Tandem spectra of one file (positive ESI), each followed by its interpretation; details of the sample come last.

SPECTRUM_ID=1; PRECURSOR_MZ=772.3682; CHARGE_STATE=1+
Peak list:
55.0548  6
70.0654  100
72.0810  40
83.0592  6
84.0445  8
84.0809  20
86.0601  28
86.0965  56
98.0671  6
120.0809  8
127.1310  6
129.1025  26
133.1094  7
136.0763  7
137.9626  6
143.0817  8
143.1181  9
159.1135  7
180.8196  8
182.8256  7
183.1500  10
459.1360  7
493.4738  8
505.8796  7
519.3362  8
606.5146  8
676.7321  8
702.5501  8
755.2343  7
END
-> Low-mass fragments fit 159.1135 C7H15N2O2+, 143.1181 C7H15N2O+, 143.0817 C6H11N2O2+, 136.0763 C8H10NO+, 129.1025 C6H13N2O+, 120.0809 C8H10N+, 86.0965 C5H12N+, 86.0601 C4H8NO+, 84.0809 C5H10N+, 84.0445 C4H6NO+, 72.0810 C4H10N+, 70.0654 C4H8N+, 55.0548 C4H7+. Commonly read as 86.0965 (leucine or isoleucine immonium), 84.0809 (lysine or pipecolate immonium), 70.0654 (proline immonium), though other structures fit. Formula: undetermined. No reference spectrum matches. RT = 3.0 min

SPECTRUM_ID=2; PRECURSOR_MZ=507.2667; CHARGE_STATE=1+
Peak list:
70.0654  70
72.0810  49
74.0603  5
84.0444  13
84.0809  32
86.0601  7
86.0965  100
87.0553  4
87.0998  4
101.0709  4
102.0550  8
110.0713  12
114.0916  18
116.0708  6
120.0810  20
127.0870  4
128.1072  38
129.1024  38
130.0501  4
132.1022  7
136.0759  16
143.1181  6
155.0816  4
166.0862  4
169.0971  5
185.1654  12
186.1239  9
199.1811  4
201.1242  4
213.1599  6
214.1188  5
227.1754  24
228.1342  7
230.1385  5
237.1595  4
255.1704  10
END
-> Low-mass fragments fit 143.1181 C7H15N2O+, 136.0759 C8H10NO+, 132.1022 C6H14NO2+, 129.1024 C6H13N2O+, 128.1072 C7H14NO+, 120.0810 C8H10N+, 116.0708 C5H10NO2+, 114.0916 C6H12NO+, 110.0713 C5H8N3+, 102.0550 C4H8NO2+, 86.0965 C5H12N+, 86.0601 C4H8NO+, 84.0809 C5H10N+, 84.0444 C4H6NO+, 74.0603 C3H8NO+, 72.0810 C4H10N+, 70.0654 C4H8N+. Commonly read as 136.0759 (tyrosine immonium), 120.0810 (phenylalanine immonium), 86.0965 (leucine or isoleucine immonium), though other structures fit. Formula: undetermined. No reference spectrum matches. RT = 2.4 min

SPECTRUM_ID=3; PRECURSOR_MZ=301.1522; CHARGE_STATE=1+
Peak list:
69.0702  6 C5H9+
70.0654  26 C4H8N+
72.0810  8 C4H10N+
74.0603  4
75.0555  5 C2H7N2O+
84.0445  3
84.0809  5 C5H10N+
86.0965  100 C5H12N+
87.0998  3
110.0714  2
114.0551  15 C5H8NO2+
116.0707  17 C5H10NO2+
120.0810  2
129.1025  6 C6H13N2O+
130.0653  8 C9H8N+
132.0811  15 C9H10N+
132.1022  16 C6H14NO2+
142.1229  18 C8H16NO+
143.1181  49 C7H15N2O+
144.0810  10 C10H10N+
159.0916  62 C10H11N2+
160.0949  4
170.0601  18
171.0634  2
171.0765  5 C7H11N2O3+
171.1129  14 C8H15N2O2+
172.0755  5 C11H10NO+
185.1652  2
188.0685  18 C9H11NNaO2+
189.1239  7 C8H17N2O3+
213.0696  4
257.1286  3
283.1080  3
285.1232  35
286.1273  4
301.1521  29 C15H22N2NaO3+ precursor
END
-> Tentative composition C15H22N2NaO3+. This spectrum alone may not be enough to confirm it. RT = 2.5 min

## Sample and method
Organism: Clostridium ramosum
MS platform: Q Exactive
Preparation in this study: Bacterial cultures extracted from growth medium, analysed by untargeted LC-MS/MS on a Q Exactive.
Run details: treatment: bile acids added; strain: Thomasclavelia ramosa AO31; material: bacterial culture; time: 0 h
Study: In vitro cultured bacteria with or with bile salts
